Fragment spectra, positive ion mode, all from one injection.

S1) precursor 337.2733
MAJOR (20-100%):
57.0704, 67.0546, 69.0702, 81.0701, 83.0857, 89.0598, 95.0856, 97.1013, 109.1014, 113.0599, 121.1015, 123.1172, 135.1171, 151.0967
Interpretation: The ion is C21H37O3+. (p = 0.99). tR 6.0 min.

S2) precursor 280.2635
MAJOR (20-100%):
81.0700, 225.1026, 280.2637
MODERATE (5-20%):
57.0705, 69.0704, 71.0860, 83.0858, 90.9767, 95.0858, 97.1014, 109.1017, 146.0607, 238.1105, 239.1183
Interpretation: Best ion formula, uncertain: C18H34NO+. Another ion of the same compound would help confirm this. (p = 0.86). tR 6.4 min.

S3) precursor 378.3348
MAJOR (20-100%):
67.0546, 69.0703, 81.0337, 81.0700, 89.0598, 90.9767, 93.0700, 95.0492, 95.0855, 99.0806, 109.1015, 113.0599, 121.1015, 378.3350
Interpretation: Likely formula C22H45NO2 ([M+Na]+, ion C22H45NNaO2+). Another ion of the same compound would help confirm this. (p = 0.83). tR 6.5 min.

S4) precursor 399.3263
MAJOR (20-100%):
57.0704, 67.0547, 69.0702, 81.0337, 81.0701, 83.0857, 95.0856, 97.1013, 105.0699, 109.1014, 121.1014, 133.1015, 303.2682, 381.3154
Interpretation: Precursor loses H2O to 381.3154. By mass alone: 121.1014 C9H13+, 97.1013 C7H13+, 95.0856 C7H11+, 81.0701 C6H9+, 69.0702 C5H9+. tR 6.7 min.

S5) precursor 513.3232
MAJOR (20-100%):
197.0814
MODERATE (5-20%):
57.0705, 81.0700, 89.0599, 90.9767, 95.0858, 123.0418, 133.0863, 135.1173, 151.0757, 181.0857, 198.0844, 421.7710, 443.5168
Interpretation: Best ion formula, uncertain: C31H45O6+. This scan alone may not settle the call. (p = 0.74). tR 6.7 min.

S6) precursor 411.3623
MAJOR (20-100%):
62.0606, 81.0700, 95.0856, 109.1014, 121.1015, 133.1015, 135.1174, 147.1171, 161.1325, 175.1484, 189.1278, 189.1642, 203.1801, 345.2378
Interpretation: The ion is C29H47O+. Likely class: Prenol lipids. (p = 1.00). tR 6.7 min.

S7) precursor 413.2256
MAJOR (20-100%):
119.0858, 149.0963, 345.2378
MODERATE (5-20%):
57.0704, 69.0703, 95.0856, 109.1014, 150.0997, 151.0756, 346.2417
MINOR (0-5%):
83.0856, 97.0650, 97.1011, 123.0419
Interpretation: By mass alone: 151.0756 C9H11O2+, 149.0963 C10H13O+, 119.0858 C9H11+, 95.0856 C7H11+, 69.0703 C5H9+. tR 6.9 min.

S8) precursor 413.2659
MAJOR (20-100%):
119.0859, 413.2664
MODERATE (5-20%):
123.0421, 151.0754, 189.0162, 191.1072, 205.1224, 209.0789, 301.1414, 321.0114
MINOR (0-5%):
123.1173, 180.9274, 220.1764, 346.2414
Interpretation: Likely formula C24H38O4 ([M+Na]+, ion C24H38NaO4+). This scan alone may not settle the call. (p = 0.83). tR 7.5 min.
Chance of each structure for C24H38O4 [M+Na]+: Bis(2-ethylhexyl) terephthalate, CCCCC(CC)COC(=O)c1ccc(C(=O)OCC(CC)CCCC)cc1: 0.30; dioctyl benzene-1,4-dicarboxylate, CCCCCCCCOC(=O)c1ccc(C(=O)OCCCCCCCC)cc1: 0.13; bis(2-ethylhexyl) benzene-1,3-dicarboxylate, CCCCC(CC)COC(=O)c1cccc(C(=O)OCC(CC)CCCC)c1: 0.04; other: 0.53

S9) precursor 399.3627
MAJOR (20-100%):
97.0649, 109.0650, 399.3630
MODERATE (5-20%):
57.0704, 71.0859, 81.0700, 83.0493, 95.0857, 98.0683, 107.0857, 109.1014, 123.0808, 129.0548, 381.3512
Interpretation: [M+H]+ of C28H46O; best candidate, uncertain: campest-4-en-3-one, CC(C)C(C)CCC(C)C1CCC2C3CCC4=CC(=O)CCC4(C)C3CCC12C. Likely class: Steroids and steroid derivatives. (p = 0.66). tR 7.6 min.
Chance of each structure for C28H46O [M+H]+: campest-4-en-3-one, CC(C)C(C)CCC(C)C1CCC2C3CCC4=CC(=O)CCC4(C)C3CCC12C: 0.66; CCC(C)CCCC(C)C1CCC2C3CCC4=CC(=O)CCC4(C)C3CCC12C: 0.03; other: 0.31

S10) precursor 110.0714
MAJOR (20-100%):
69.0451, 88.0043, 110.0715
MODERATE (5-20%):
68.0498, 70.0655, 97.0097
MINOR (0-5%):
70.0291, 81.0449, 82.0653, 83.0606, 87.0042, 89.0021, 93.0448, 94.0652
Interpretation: Main product ions: 70.0655 C4H8N+, 69.0451 C3H5N2+, 68.0498 C4H6N+. The ion is C5H8N3+. (p = 1.00). tR 8.2 min.

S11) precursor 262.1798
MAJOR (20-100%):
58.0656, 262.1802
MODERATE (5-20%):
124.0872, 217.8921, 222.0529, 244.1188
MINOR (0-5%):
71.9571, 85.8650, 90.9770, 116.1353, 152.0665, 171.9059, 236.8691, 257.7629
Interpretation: The ion is C16H24NO2+. This scan alone may not settle the call. tR 8.3 min.

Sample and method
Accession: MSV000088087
